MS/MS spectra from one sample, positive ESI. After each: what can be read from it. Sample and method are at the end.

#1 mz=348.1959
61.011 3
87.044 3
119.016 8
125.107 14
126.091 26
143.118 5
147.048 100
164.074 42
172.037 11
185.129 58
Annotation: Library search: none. Tentative formulas, best first: C15H30N3O4S+, score 0.54. If right, neutral C15H29N3O4S, [M+H]+. Under C15H30N3O4S+: fragments: 185.129 C9H17N2O2+, 164.074 C6H14NO2S+, 147.048 C6H11O2S+, 143.118 C7H15N2O+, 126.091 C7H12NO+, 125.107 C7H13N2+, 119.016 C4H7O2S+. Retention 37 s.

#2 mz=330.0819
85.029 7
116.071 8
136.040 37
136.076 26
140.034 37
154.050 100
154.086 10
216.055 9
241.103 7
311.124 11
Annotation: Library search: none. Formula: undetermined. Precursor loses C6H8O6 to 154.050. Small ions: 154.050 C7H8NO3+, 140.034 C6H6NO3+, 136.076 C8H10NO+, 116.071 C5H10NO2+, 85.029 C4H5O2+. Retention 38 s.

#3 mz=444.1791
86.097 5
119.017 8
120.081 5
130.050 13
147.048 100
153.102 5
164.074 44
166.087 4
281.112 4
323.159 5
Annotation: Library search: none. Tentative formulas, best first: C19H30N3O7S+, score 0.09. Small ions: 130.050 C5H8NO3+, 86.097 C5H12N+. Retention 41 s.

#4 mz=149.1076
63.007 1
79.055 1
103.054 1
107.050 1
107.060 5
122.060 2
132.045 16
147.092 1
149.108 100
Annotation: Composition C9H13N2+; not identified further. A better scan would help confirm this. Retention 41 s.

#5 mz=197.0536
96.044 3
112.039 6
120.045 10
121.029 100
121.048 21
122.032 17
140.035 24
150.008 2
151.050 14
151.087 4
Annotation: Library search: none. Formula: undetermined. Small ions: 112.039 C5H6NO2+. Retention 43 s.

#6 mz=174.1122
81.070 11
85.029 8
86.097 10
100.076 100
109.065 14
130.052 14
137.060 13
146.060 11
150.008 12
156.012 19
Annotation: Ion C8H16NO3+, likely [M+H]+ of C8H15NO3; structure open. A better scan would help confirm this. Retention 44 s.
Peak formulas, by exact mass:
81.070 C6H9+
85.029 C4H5O2+
86.097 C5H12N+
100.076 C5H10NO+
109.065 C7H9O+

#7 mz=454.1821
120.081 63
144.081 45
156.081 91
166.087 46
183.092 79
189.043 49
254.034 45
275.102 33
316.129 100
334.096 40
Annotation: Ion C20H28N3O9+, likely [M+H]+ of C20H27N3O9; structure open. A better scan would help confirm this. Retention 45 s.
Peak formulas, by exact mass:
120.081 C8H10N+
144.081 C10H10N+
156.081 C11H10N+
166.087 C9H12NO2+
183.092 C12H11N2+
275.102 C14H15N2O4+
316.129 C16H18N3O4+
334.096 C19H14N2O4+•

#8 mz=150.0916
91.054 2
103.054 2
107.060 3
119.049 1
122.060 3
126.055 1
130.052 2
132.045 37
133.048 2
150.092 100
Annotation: Composition C9H12NO+; not identified further. Retention 46 s.

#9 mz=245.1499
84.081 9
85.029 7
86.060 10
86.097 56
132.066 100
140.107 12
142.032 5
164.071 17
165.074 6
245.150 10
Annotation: Tentatively CC(C)CC(N)C(=O)N1CC(O)CC1C(=O)O or a related isomer (C11H20N2O4, [M+H]+). Likely class: Carboxylic acids and derivatives. Retention 48 s.
Possible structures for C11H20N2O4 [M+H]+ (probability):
0.68 CC(C)CC(N)C(=O)N1CC(O)CC1C(=O)O
0.13 isoleucyl-hydroxyproline, CCC(C)C(N)C(=O)N1CC(O)CC1C(=O)O
0.19 something else
Peak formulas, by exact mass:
84.081 C5H10N+
85.029 C4H5O2+
86.060 C4H8NO+
86.097 C5H12N+
132.066 C5H10NO3+
140.107 C8H14NO+
164.071 C9H10NO2+
245.150 precursor

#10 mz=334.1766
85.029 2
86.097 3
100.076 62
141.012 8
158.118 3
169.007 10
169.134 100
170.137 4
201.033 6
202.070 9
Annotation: Ion C17H24N3O4+, likely [M+H]+ of C17H23N3O4; structure open. A better scan would help confirm this. Retention 52 s.
Peak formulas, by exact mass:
100.076 C5H10NO+
169.134 C9H17N2O+

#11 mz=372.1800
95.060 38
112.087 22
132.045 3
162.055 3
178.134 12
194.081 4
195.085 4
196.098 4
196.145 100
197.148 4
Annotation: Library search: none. Formula: undetermined. Small ions: 112.087 C5H10N3+, 95.060 C5H7N2+. Retention 53 s.

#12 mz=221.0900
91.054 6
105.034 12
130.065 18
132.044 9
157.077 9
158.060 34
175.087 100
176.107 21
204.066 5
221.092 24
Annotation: Ion C11H13N2O3+, likely [M+H]+ of C11H12N2O3; structure open. Retention 57 s.
Possible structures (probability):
0.10 Oxindolylalanine, NC(CC1C(=O)Nc2ccccc21)C(=O)O as [M+H]+
0.06 2-hydroxy-tryptophan, NC(Cc1c(O)[nH]c2ccccc12)C(=O)O as [M+H]+
0.03 NC(Cc1cccc(CC(=O)NO)c1)C(=O)O as [M+H-H2O]+
0.81 something else
Peak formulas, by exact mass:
91.054 C7H7+
105.034 C7H5O+
130.065 C9H8N+
132.044 C8H6NO+
157.077 C10H9N2+
158.060 C10H8NO+
175.087 C10H11N2O+
204.066 C11H10NO3+
221.092 precursor

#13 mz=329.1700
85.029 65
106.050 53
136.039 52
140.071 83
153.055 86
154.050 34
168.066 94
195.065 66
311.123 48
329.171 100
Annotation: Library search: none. Tentative formulas, best first: C15H25N2O6+, score 0.14. Small ions: 168.066 C8H10NO3+, 154.050 C7H8NO3+, 153.055 C8H9O3+, 140.071 C7H10NO2+, 106.050 C3H8NO3+, 85.029 C4H5O2+. Retention 57 s.

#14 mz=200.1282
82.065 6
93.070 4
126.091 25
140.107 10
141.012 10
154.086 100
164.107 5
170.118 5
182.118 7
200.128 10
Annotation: Ion C10H18NO3+, likely [M+H]+ of C10H17NO3; structure open. Retention 64 s.
Peak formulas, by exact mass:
82.065 C5H8N+
93.070 C7H9+
126.091 C7H12NO+
140.107 C8H14NO+
154.086 C8H12NO2+
164.107 C10H14NO+
170.118 C9H16NO2+
182.118 C10H16NO2+
200.128 precursor

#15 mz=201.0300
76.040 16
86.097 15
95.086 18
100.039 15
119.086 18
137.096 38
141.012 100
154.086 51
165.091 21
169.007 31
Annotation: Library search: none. Formula: undetermined. Retention 68 s.

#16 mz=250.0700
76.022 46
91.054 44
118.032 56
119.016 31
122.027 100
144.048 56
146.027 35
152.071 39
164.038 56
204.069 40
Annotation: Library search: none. Formula: undetermined. Small ions: 152.071 C8H10NO2+, 91.054 C7H7+. Retention 74 s.

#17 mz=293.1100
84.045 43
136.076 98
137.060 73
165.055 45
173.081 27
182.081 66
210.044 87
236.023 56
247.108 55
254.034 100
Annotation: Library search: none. Formula: undetermined. Small ions: 136.076 C8H10NO+, 84.045 C4H6NO+. Retention 78 s.

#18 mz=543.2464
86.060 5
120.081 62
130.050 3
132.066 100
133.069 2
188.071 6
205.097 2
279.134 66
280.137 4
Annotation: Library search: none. Formula: undetermined. Small ions: 132.066 C5H10NO3+, 120.081 C8H10N+, 86.060 C4H8NO+. Retention 85 s.

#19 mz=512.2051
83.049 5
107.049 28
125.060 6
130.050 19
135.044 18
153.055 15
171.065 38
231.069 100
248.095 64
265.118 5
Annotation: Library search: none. Formula: undetermined. Small ions: 153.055 C8H9O3+, 130.050 C5H8NO3+, 125.060 C7H9O2+, 107.049 C7H7O+. Retention 86 s.

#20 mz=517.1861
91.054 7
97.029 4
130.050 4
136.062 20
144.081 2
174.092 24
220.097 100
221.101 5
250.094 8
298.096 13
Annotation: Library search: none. Formula: undetermined. Small ions: 136.062 C5H6N5+, 91.054 C7H7+. Retention 91 s.

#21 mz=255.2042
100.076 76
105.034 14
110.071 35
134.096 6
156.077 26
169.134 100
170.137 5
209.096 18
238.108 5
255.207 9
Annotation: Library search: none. Formula: undetermined. Retention 98 s.

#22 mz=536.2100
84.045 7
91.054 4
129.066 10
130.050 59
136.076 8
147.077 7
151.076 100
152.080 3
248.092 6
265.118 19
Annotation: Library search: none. Tentative formulas, best first: C21H34N3O13+, score 0.15. Small ions: 147.077 C5H11N2O3+, 136.076 C8H10NO+, 130.050 C5H8NO3+, 129.066 C5H9N2O2+, 84.045 C4H6NO+. Retention 105 s.

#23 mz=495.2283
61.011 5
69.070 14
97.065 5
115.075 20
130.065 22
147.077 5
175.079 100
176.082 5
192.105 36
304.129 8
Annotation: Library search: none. Formula: undetermined. Small ions: 130.065 C9H8N+, 115.075 C6H11O2+, 97.065 C6H9O+, 69.070 C5H9+. Retention 113 s.

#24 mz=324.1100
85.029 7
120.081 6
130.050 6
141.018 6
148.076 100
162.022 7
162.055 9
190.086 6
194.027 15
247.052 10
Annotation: Ion C15H18NO7+, likely [M+H]+ of C15H17NO7; structure open. Retention 114 s.
Peak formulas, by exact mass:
85.029 C4H5O2+
120.081 C8H10N+
130.050 C5H8NO3+
141.018 C6H5O4+
148.076 C9H10NO+
162.055 C9H8NO2+
190.086 C11H12NO2+

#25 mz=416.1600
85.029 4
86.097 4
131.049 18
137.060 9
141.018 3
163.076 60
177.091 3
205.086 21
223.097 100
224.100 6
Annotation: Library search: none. Formula: undetermined. Retention 119 s.

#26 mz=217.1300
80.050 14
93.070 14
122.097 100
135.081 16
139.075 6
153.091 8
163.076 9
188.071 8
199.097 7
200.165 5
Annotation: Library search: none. Formula: undetermined. Small ions: 135.081 C9H11O+, 122.097 C8H12N+, 93.070 C7H9+, 80.050 C5H6N+. Retention 121 s.

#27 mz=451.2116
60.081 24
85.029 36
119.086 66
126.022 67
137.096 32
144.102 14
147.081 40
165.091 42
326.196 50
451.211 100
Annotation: Ion C19H35N2O8S+, likely [M+H]+ of C19H34N2O8S; structure open. Retention 123 s.
Possible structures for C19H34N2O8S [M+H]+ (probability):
0.17 C[N+](C)(C)CC(CC(=O)[O-])OC(=O)CCCCCCC=CC(=O)NCCS(=O)(=O)O (in silico)
0.83 something else
Peak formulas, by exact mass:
60.081 C3H10N+
85.029 C4H5O2+
119.086 C9H11+
126.022 C2H8NO3S+
137.096 C9H13O+
144.102 C7H14NO2+
147.081 C10H11O+
165.091 C10H13O2+
326.196 C17H28NO5+
451.211 precursor

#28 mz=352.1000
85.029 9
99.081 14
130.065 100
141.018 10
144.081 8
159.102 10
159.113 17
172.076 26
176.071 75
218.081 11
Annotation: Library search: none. Tentative formulas, best first: C11H18N3O10+, score 0.33. Small ions: 144.081 C10H10N+, 130.065 C9H8N+, 99.081 C6H11O+, 85.029 C4H5O2+. Retention 129 s.

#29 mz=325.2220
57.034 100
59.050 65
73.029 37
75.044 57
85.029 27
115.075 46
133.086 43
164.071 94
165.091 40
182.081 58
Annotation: Ion C15H33O7+, likely [M+H]+ of C15H32O7; structure open. A better scan would help confirm this. Retention 138 s.
Possible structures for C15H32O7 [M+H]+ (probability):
0.19 CC(O)COCC(COCC(C)OCC(C)O)OCC(C)O
0.81 something else
Peak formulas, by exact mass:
57.034 C3H5O+
59.050 C3H7O+
73.029 C3H5O2+
75.044 C3H7O2+
85.029 C4H5O2+
115.075 C6H11O2+
133.086 C6H13O3+
165.091 C10H13O2+

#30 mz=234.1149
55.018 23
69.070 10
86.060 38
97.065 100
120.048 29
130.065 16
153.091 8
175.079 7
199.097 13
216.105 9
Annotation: Ion C10H20NO3S+, likely [M+H]+ of C10H19NO3S; structure open. Likely class: Fatty Acyls. Retention 139 s.
Possible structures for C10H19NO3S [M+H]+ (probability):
0.14 CCC(O)C(C)C(=O)SCCNC(C)=O
0.12 S-(2-acetamidoethyl) (3S)-3-hydroxyhexanethioate, CCCC(O)CC(=O)SCCNC(C)=O (in silico)
0.03 CCCCC(O)C(=O)SCCNC(C)=O (in silico)
0.71 something else
Peak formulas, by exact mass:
55.018 C3H3O+
69.070 C5H9+
86.060 C4H8NO+
97.065 C6H9O+
120.048 C4H10NOS+
130.065 C9H8N+
153.091 C9H13O2+
175.079 C8H15O2S+
216.105 C10H18NO2S+

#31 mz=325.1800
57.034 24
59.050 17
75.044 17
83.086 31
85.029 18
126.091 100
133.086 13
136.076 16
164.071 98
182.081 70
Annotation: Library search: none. Formula: undetermined. Small ions: 136.076 C8H10NO+, 133.086 C6H13O3+, 126.091 C7H12NO+, 85.029 C4H5O2+, 83.086 C6H11+, 75.044 C3H7O2+, 59.050 C3H7O+, 57.034 C3H5O+. Retention 143 s.

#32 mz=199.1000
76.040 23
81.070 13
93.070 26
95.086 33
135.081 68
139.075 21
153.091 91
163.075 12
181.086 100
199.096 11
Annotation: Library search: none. Formula: undetermined. Small ions: 95.086 C7H11+, 93.070 C7H9+, 81.070 C6H9+. Retention 152 s.

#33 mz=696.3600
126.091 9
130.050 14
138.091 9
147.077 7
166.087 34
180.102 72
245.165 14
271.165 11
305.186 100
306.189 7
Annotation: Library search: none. Formula: undetermined. Small ions: 147.077 C5H11N2O3+, 138.091 C8H12NO+, 130.050 C5H8NO3+, 126.091 C7H12NO+. Retention 164 s.

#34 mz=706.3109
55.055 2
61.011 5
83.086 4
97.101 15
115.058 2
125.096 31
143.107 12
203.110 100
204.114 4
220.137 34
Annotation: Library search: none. Formula: undetermined. Small ions: 143.107 C8H15O2+, 125.096 C8H13O+, 97.101 C7H13+. Retention 168 s.

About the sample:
Organism: Homo sapiens
MS platform: Q Exactive
Clinical group: healthy
Material: urine
Method: C18 positive ESI, Q Exactive
Extract: methanol
Dataset: Amerindians UrbanizationGradient
Keywords: feces, urine, skin, urban
Repository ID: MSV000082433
